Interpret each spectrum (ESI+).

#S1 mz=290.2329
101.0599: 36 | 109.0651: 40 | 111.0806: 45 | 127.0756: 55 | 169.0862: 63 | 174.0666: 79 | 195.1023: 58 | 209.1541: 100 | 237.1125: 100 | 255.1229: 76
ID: Tentative composition C15H32NO4+. A better scan would help confirm this. tR 154 s.

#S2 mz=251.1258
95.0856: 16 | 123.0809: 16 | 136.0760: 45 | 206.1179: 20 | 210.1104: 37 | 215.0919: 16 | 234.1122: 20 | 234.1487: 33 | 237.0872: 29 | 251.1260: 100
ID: By mass alone: 123.0809 C8H11O+, 95.0856 C7H11+. tR 152 s.

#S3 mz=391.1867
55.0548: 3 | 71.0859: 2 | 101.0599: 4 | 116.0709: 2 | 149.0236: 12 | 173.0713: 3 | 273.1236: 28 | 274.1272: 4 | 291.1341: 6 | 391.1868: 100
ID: Tentative formulas, best first: C20H27N2O6+ (score 0.61, explains 91%). Assuming C20H27N2O6+: fragment formulas: 273.1236 C15H17N2O3+, 149.0236 C8H5O3+. tR 153 s.

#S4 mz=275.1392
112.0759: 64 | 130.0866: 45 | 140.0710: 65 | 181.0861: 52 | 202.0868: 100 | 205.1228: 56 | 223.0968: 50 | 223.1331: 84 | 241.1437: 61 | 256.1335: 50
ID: Peaks explained: 205.1228 C13H17O2+, 202.0868 C12H12NO2+, 181.0861 C10H13O3+, 140.0710 C7H10NO2+, 130.0866 C6H12NO2+, 112.0759 C6H10NO+. Tentative composition C15H19N2O3+. tR 150 s.

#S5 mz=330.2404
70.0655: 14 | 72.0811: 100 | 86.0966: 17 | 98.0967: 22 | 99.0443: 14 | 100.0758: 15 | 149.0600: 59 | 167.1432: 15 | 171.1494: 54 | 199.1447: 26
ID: Tentative composition C16H32N3O4+. A better scan would help confirm this. tR 150 s.

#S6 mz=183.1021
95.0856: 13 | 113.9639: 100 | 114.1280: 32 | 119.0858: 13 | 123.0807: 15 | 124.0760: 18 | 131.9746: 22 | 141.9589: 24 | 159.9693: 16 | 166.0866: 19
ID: Precursor loses C2H4O2 to 123.0807, CH2O2 + H2O to 119.0858. Main product ions: 123.0807 C8H11O+, 119.0858 C9H11+, 95.0856 C7H11+. Tentative composition C10H15O3+. Much of the strong signal is not assigned to this ion. tR 147 s.

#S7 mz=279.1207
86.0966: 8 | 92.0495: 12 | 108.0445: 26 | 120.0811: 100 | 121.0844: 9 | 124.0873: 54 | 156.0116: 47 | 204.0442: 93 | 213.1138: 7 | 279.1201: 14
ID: By mass alone: 124.0873 C6H10N3+, 120.0811 C8H10N+, 108.0445 C6H6NO+, 92.0495 C6H6N+, 86.0966 C5H12N+. Commonly read as 120.0811 (phenylalanine immonium), though other structures fit. tR 144 s.

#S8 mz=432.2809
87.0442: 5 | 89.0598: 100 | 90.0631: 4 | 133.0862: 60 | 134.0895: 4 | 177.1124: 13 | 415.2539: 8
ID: Fragment formulas: 177.1124 C8H17O4+, 133.0862 C6H13O3+, 89.0598 C4H9O2+. Likely Nonaethylene glycol, OCCOCCOCCOCCOCCOCCOCCOCCOCCO (C18H38O10, [M+NH4]+). Likely class: Organooxygen compounds. tR 151 s.
Chance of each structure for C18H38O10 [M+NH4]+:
- Nonaethylene glycol, OCCOCCOCCOCCOCCOCCOCCOCCOCCO (0.88)
- not listed (0.12)

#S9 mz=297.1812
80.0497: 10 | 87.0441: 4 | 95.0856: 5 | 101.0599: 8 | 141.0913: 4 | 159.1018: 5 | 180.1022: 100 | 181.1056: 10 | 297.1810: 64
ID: Tentative composition C15H25N2O4+. A better scan would help confirm this. tR 145 s.

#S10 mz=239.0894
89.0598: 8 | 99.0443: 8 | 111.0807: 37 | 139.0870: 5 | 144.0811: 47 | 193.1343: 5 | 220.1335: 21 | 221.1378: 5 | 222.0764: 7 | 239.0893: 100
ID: The ion is C10H16NaO5+. Another ion of the same compound would help confirm this. tR 154 s.

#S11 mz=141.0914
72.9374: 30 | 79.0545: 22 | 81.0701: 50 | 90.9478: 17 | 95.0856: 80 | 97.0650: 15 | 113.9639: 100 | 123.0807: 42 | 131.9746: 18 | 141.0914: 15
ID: Precursor loses H2O to 123.0807, CH2O2 to 95.0856, C2H4O2 to 81.0701. Main product ions: 123.0807 C8H11O+, 95.0856 C7H11+, 81.0701 C6H9+, 79.0545 C6H7+. The ion is C8H13O2+. tR 148 s.

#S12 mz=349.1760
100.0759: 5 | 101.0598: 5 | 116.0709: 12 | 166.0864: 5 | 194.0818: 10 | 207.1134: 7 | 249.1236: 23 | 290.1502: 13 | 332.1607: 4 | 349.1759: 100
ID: Main product ions: 249.1236 C13H17N2O3+, 194.0818 C10H12NO3+, 116.0709 C5H10NO2+. Tentative composition C18H25N2O5+. tR 149 s.

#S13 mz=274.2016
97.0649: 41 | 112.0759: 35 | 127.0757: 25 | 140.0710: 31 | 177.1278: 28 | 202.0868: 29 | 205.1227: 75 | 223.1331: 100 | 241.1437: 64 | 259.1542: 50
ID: Ion C14H28NO4+, likely [M+H]+ of C14H27NO4; structure open. A better scan would help confirm this. tR 151 s.

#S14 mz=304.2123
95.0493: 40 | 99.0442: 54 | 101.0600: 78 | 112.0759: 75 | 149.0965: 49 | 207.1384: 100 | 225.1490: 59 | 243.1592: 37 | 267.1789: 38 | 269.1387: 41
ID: Assigned ions: 225.1490 C13H21O3+, 207.1384 C13H19O2+, 149.0965 C10H13O+, 101.0600 C5H9O2+, 99.0442 C5H7O2+, 95.0493 C6H7O+. Tentative composition C15H30NO5+. tR 153 s.

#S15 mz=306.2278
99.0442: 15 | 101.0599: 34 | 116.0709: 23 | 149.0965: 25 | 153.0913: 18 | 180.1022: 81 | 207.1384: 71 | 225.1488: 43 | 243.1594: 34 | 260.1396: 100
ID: Tentative composition C15H32NO5+. A better scan would help confirm this. tR 146 s.

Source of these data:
Sample origin: Homo sapiens
Instrument: Q Exactive
Study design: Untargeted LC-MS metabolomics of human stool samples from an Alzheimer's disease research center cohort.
Sample: material: stool
Title: U19 Stanford ADRC Samples
MassIVE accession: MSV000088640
